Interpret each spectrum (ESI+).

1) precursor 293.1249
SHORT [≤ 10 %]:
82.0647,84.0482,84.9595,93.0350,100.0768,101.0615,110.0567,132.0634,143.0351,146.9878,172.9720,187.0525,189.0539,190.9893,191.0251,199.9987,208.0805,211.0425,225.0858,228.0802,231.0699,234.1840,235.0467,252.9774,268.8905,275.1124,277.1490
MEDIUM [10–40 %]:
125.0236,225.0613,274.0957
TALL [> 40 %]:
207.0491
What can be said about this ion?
Precursor loses C5H8 to 225.0613. Low-mass fragments fit 100.0768 C5H10NO+. Tentative formulas, best first: C13H17N4O4+ (score 0.13, explains 55%). It comes off at 0.6 min.

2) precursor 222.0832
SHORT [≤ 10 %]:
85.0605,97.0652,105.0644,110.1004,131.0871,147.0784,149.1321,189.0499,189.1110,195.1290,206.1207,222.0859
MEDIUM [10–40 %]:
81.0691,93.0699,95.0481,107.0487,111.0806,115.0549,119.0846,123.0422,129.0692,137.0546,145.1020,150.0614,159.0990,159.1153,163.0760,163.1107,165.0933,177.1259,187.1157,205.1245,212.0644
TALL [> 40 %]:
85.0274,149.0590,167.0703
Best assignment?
Low-mass fragments fit 105.0644 C3H9N2O2+. It comes off at 1.8 min.

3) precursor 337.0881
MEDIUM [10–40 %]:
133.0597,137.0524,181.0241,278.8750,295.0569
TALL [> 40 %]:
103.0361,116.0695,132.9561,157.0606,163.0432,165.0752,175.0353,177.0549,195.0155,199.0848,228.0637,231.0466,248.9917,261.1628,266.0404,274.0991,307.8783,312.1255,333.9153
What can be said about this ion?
Precursor loses C6H10O5 to 175.0353. Low-mass fragments fit 116.0695 C5H10NO2+. It comes off at 1.9 min.

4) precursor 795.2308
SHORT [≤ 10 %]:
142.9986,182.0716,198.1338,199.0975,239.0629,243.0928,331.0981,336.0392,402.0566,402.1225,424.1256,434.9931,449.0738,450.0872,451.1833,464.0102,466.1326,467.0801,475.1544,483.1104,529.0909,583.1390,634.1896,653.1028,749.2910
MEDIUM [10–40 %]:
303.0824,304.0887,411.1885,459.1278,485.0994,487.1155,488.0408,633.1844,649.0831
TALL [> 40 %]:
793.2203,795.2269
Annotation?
Ion C34H44NaO20+, likely [M+Na]+ of C34H44O20; structure open. Another ion of the same compound would help confirm this. (p = 0.75). It comes off at 2.2 min.
Peak assignments: 795.2269 = C34H44NaO20+ (precursor) | 583.1390 = C27H28NaO13+ | 529.0909 = C23H22NaO13+ | 451.1833 = C19H31O12+ | 199.0975 = C10H15O4+

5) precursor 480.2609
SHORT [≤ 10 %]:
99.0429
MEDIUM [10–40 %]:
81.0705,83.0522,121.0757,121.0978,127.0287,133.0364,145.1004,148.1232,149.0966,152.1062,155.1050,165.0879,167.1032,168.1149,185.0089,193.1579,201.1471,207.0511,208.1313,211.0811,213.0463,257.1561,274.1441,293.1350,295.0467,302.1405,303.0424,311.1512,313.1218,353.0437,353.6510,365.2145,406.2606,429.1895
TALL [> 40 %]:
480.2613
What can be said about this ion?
Ion C25H38NO8+, likely [M+H]+ of C25H37NO8; structure open. This scan alone may not settle the call. (p = 0.86). It comes off at 2.5 min.
Peak assignments: 480.2613 = C25H38NO8+ (precursor) | 406.2606 = C23H36NO5+ (loss of C2H2O3) | 365.2145 = C17H33O8+ | 302.1405 = C17H20NO4+ | 293.1350 = C16H21O5+ | 274.1441 = C16H20NO3+ | 211.0811 = C7H15O7+ | 208.1313 = C12H18NO2+ | 201.1471 = C11H21O3+ | 193.1579 = C13H21O+ | 185.0089 = C7H5O6+ | 155.1050 = C9H15O2+ | 152.1062 = C9H14NO+ | 149.0966 = C10H13O+ | 145.1004 = C11H13+ | 99.0429 = C5H7O2+ | 81.0705 = C6H9+

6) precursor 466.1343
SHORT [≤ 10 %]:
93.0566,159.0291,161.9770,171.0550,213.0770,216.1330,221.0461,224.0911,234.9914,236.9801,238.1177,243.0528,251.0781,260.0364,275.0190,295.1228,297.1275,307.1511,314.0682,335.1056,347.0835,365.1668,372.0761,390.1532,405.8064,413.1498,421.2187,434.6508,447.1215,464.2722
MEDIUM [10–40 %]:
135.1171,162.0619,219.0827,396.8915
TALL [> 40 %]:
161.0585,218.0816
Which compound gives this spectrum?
Tentative composition C21H24NO11+. (p = 0.61). It comes off at 2.6 min.
Peak assignments: 314.0682 = C9H16NO11+ | 275.0190 = C13H7O7+ | 224.0911 = C11H14NO4+ | 218.0816 = C12H12NO3+ | 161.0585 = C10H9O2+ | 159.0291 = C6H7O5+ | 135.1171 = C10H15+

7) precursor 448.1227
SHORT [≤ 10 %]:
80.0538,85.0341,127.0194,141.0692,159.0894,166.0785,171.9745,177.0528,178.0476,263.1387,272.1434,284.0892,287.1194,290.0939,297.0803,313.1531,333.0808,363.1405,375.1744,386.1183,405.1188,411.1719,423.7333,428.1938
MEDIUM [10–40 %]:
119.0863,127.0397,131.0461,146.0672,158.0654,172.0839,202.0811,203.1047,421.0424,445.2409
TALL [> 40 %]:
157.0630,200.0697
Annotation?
Unknown. It comes off at 3.1 min.

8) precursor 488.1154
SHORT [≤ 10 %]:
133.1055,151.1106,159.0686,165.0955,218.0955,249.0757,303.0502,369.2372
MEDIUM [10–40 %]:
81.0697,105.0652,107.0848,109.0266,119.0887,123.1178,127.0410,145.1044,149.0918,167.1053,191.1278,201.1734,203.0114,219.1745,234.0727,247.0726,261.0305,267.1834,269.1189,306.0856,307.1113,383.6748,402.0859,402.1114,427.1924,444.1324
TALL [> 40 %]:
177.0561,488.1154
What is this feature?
Precursor loses C3H2O3 to 402.1114. Low-mass fragments fit 123.1178 C9H15+, 81.0697 C6H9+. It comes off at 3.1 min.

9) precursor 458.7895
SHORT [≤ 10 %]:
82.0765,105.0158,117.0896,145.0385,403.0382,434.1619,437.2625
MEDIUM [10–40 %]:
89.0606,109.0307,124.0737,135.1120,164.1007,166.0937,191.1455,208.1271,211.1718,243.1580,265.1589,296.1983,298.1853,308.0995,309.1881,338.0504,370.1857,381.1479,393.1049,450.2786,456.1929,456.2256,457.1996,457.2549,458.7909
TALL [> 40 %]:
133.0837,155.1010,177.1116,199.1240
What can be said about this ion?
Low-mass fragments fit 89.0606 C4H9O2+. It comes off at 3.2 min.

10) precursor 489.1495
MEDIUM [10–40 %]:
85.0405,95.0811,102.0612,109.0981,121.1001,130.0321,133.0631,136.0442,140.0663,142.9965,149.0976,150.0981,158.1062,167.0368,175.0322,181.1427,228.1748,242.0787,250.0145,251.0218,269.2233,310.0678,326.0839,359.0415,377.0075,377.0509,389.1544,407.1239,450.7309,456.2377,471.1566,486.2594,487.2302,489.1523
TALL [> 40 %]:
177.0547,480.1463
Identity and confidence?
Low-mass fragments fit 142.9965 C5H3O5+, 85.0405 C3H5N2O+. It comes off at 3.5 min.

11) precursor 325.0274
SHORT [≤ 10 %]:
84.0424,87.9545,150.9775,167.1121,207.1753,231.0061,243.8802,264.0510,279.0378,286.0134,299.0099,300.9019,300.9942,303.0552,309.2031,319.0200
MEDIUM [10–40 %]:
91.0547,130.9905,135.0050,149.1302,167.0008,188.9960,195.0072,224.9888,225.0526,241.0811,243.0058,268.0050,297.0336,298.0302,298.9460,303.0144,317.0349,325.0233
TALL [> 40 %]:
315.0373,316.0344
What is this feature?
Precursor loses CO to 297.0336. Low-mass fragments fit 91.0547 C7H7+. It comes off at 4.8 min.

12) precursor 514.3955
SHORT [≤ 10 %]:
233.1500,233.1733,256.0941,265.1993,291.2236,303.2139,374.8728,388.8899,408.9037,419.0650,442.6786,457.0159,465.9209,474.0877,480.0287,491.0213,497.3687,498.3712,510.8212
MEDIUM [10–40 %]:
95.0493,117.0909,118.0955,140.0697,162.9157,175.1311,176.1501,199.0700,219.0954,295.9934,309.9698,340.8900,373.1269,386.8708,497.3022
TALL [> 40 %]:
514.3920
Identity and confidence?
Precursor loses NH3 to 497.3687. Low-mass fragments fit 118.0955 C4H12N3O+. It comes off at 5.7 min.

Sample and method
Source: Citrus sinensis
MS platform: maXis 4G
Material: leaf
Extract: ethanol (100%)
Data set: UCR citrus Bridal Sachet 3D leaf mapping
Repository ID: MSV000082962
